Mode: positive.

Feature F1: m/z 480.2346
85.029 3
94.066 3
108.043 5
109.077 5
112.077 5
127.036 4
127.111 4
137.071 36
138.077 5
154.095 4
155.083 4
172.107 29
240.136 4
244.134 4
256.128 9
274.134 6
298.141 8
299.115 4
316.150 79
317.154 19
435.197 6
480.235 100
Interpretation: Low-mass fragments fit 138.077 C5H8N5+, 137.071 C7H9N2O+. Eluted at 4.3 min.

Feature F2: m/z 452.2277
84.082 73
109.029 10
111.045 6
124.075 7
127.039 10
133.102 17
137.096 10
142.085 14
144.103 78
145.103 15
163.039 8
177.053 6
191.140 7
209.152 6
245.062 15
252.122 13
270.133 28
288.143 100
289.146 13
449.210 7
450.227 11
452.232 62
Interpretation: Low-mass fragments fit 133.102 C10H13+, 127.039 C6H7O3+, 111.045 C6H7O2+, 109.029 C6H5O2+. Eluted at 4.2 min.

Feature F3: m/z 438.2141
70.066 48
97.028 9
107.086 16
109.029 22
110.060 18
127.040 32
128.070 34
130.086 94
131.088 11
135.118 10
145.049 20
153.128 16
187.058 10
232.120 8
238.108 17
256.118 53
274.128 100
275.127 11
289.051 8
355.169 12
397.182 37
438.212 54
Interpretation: Best ion formula, uncertain: C22H32NO8+. (p = 0.65). Eluted at 4.1 min.
Annotated peaks: 97.028 = C5H5O2+; 107.086 = C8H11+; 109.029 = C6H5O2+; 110.060 = C6H8NO+; 127.040 = C6H7O3+; 128.070 = C6H10NO2+; 130.086 = C6H12NO2+; 135.118 = C10H15+; 145.049 = C6H9O4+; 153.128 = C10H17O+; 238.108 = C12H16NO4+; 256.118 = C12H18NO5+; 274.128 = C12H20NO6+; 438.212 = precursor

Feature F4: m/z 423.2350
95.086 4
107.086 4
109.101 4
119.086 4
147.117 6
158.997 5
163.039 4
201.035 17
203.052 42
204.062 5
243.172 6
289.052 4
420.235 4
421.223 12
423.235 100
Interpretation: Mass differences fit C6H12O6 to 243.172. Low-mass fragments fit 147.117 C11H15+, 119.086 C9H11+, 109.101 C8H13+, 95.086 C7H11+. Eluted at 4.9 min.

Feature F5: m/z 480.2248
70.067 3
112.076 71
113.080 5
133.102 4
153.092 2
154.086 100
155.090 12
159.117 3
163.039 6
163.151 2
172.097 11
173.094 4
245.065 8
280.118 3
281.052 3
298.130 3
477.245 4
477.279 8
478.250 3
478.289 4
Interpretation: Low-mass fragments fit 172.097 C8H14NO3+, 154.086 C8H12NO2+, 112.076 C6H10NO+. Eluted at 4.9 min.

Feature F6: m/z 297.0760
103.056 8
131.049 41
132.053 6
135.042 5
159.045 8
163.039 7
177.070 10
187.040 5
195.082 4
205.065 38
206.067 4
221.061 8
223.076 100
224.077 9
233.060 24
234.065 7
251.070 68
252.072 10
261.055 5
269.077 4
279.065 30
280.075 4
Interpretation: The ion is C17H13O5+. (p = 1.00). Eluted at 4.5 min.
Annotated peaks: 131.049 = C9H7O+; 159.045 = C10H7O2+; 163.039 = C9H7O3+; 177.070 = C14H9+; 187.040 = C11H7O3+; 205.065 = C15H9O+ loss of C2H4O4; 221.061 = C15H9O2+ loss of C2H4O3; 223.076 = C15H11O2+ loss of C2H2O3; 233.060 = C16H9O2+ loss of CH2O2 + H2O; 251.070 = C16H11O3+ loss of CH2O2; 261.055 = C17H9O3+ loss of 2 H2O; 279.065 = C17H11O4+ loss of H2O
Structure candidates for C17H14O6 [M+H-H2O]+, most likely first: 0.30 salvianolic acid F, O=C(O)C=Cc1ccc(O)c(O)c1C=Cc1ccc(O)c(O)c1; 0.09 O=C(O)C(C=Cc1ccc(O)c(O)c1)=Cc1ccc(O)c(O)c1; 0.61 something else

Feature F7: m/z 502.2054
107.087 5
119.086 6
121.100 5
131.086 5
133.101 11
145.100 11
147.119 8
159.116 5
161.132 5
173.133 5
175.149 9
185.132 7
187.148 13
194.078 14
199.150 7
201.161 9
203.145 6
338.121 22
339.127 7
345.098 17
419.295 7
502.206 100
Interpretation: Low-mass fragments fit 173.133 C13H17+, 133.101 C10H13+, 131.086 C10H11+, 119.086 C9H11+. Eluted at 4.8 min.

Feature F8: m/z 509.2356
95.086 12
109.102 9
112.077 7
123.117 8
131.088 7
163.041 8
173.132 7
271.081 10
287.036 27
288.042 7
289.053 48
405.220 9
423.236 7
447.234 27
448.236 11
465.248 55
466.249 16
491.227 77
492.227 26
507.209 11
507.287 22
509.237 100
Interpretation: Best ion formula, uncertain: C24H38NaO10+. (p = 0.67). Eluted at 5.1 min.
Annotated peaks: 95.086 = C7H11+; 109.102 = C8H13+; 123.117 = C9H15+; 173.132 = C13H17+; 271.081 = C12H15O7+; 289.053 = C9H14NaO9+; 423.236 = C21H36NaO7+ loss of C3H2O3; 465.248 = C23H38NaO8+ loss of CO2; 491.227 = C24H36NaO9+ loss of H2O; 509.237 = precursor

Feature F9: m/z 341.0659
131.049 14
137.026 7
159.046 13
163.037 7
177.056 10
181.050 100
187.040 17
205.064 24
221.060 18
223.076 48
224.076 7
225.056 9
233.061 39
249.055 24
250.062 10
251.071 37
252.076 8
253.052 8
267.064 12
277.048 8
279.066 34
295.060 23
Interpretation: The ion is C18H13O7+. (p = 0.99). Eluted at 4.2 min.
Annotated peaks: 131.049 = C9H7O+; 177.056 = C10H9O3+; 187.040 = C11H7O3+; 205.064 = C15H9O+; 221.060 = C15H9O2+; 223.076 = C15H11O2+; 225.056 = C14H9O3+; 249.055 = C16H9O3+ loss of C2H4O4; 251.071 = C16H11O3+ loss of C2H2O4; 279.066 = C17H11O4+ loss of CH2O3; 295.060 = C17H11O5+ loss of CH2O2
Structure candidates, most likely first: 0.30 Przewalskinic acid A, O=C(O)C=Cc1ccc(O)c2c1C(C(=O)O)C(c1ccc(O)c(O)c1)O2 as [M+H-H2O]+; 0.07 Salvianolic acid G, O=C(O)C1Cc2ccc(O)c3c2C(=Cc2ccc(O)c(O)c2O3)C1=O as [M+H]+; 0.04 O=C(O)C=Cc1ccc(O)c(O)c1C(=Cc1ccc(O)c(O)c1)C(=O)O as [M+H-H2O]+; 0.59 something else

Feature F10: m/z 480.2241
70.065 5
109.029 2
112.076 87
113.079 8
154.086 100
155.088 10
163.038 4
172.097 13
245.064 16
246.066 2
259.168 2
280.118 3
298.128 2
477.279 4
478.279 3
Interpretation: Low-mass fragments fit 172.097 C8H14NO3+, 154.086 C8H12NO2+, 112.076 C6H10NO+. Eluted at 4.9 min.

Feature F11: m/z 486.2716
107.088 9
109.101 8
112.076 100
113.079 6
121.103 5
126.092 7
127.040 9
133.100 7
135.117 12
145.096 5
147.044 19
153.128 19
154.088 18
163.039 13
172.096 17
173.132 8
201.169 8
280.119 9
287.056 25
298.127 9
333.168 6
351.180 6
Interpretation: Low-mass fragments fit 173.132 C13H17+, 153.128 C10H17O+, 135.117 C10H15+, 126.092 C7H12NO+, 112.076 C6H10NO+. Eluted at 4.3 min.

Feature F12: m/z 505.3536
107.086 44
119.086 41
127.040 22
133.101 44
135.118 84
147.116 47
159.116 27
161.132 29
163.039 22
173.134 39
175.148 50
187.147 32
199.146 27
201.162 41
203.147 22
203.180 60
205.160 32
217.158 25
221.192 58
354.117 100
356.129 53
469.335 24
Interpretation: The ion is C30H49O6+. Class: Prenol lipids. (p = 0.95). Eluted at 4.4 min.
Annotated peaks: 107.086 = C8H11+; 119.086 = C9H11+; 127.040 = C6H7O3+; 133.101 = C10H13+; 135.118 = C10H15+; 147.116 = C11H15+; 159.116 = C12H15+; 161.132 = C12H17+; 163.039 = C9H7O3+; 175.148 = C13H19+; 187.147 = C14H19+; 203.180 = C15H23+; 205.160 = C14H21O+

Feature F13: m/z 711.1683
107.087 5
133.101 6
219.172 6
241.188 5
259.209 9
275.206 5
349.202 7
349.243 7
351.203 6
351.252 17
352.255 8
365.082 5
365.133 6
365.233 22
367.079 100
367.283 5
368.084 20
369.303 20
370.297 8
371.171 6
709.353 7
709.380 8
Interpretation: The ion is C36H32NaO14+. A better scan would help confirm this. (p = 0.92). Eluted at 5.6 min.
Annotated peaks: 133.101 = C10H13+; 365.082 = C24H13O4+; 365.133 = C29H17+; 367.079 = C18H16NaO7+

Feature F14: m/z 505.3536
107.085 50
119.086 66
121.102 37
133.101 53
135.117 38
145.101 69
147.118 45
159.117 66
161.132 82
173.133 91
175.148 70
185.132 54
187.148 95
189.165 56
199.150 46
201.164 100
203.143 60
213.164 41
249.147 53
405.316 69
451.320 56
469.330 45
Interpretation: Tentatively Arjungenin, CC1(C)CCC2(C(=O)O)CCC3(C)C(=CCC4C5(C)CC(O)C(O)C(C)(CO)C5CCC43C)C2C1O or a related isomer (C30H48O6, [M+H]+). Class: Prenol lipids. (p = 0.57). Eluted at 5.7 min.
Annotated peaks: 107.085 = C8H11+; 119.086 = C9H11+; 121.102 = C9H13+; 133.101 = C10H13+; 135.117 = C10H15+; 145.101 = C11H13+; 147.118 = C11H15+; 159.117 = C12H15+; 161.132 = C12H17+; 173.133 = C13H17+; 175.148 = C13H19+; 187.148 = C14H19+; 201.164 = C15H21+; 203.143 = C14H19O+; 213.164 = C16H21+; 405.316 = C29H41O+; 451.320 = C30H43O3+ loss of 3 H2O; 469.330 = C30H45O4+ loss of 2 H2O
Structure candidates for C30H48O6 [M+H]+, most likely first: 0.15 Myrianthic acid, CC1CCC2(C(=O)O)CCC3(C)C(=CCC4C5(C)CC(O)C(O)C(C)(CO)C5CCC43C)C2C1(C)O; 0.10 Arjungenin, CC1(C)CCC2(C(=O)O)CCC3(C)C(=CCC4C5(C)CC(O)C(O)C(C)(CO)C5CCC43C)C2C1O; 0.04 1,2,3,19-Tetrahydroxyurs-12-en-28-oic acid, CC1CCC2(C(=O)O)CCC3(C)C(=CCC4C5(C)C(O)C(O)C(O)C(C)(C)C5CCC43C)C2C1(C)O; 0.71 something else

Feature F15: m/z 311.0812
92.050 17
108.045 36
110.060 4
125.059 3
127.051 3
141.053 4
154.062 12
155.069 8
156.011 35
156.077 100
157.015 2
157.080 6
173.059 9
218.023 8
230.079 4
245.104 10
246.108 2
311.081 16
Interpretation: [M+H]+ of C12H14N4O4S, probably Sulfadimethoxine, COc1cc(NS(=O)(=O)c2ccc(N)cc2)nc(OC)n1. Class: Benzene and substituted derivatives. (p = 0.79). Eluted at 4.4 min.
Annotated peaks: 92.050 = C6H6N+ from *c1ccc(N)cc1; 108.045 = C6H6NO+; 154.062 = C6H8N3O2+ from *Nc1cc(OC)nc(OC)n1; 156.011 = C6H6NO2S+ from *S(=O)(=O)c1ccc(N)cc1; 156.077 = C6H10N3O2+ from *Nc1cc(OC)nc(OC)n1; 218.023 = C6H8N3O4S+ from *S(=O)(=O)Nc1cc(OC)nc(OC)n1; 245.104 = C12H13N4O2+ loss of H2O2S; 311.081 = precursor
Structure candidates for C12H14N4O4S [M+H]+, most likely first: 0.79 Sulfadimethoxine, COc1cc(NS(=O)(=O)c2ccc(N)cc2)nc(OC)n1; 0.09 sulphamoprine, COc1cc(OC)nc(NS(=O)(=O)c2ccc(N)cc2)n1; 0.05 Sulfadoxine, COc1ncnc(NS(=O)(=O)c2ccc(N)cc2)c1OC; 0.07 something else

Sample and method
Source given for the study: food metagenome
Mass spectrometer: maXis
Method: dilution 1x
Material: Simple truth organic basil leaves
Dataset: GFOP - subsets - Qemistree
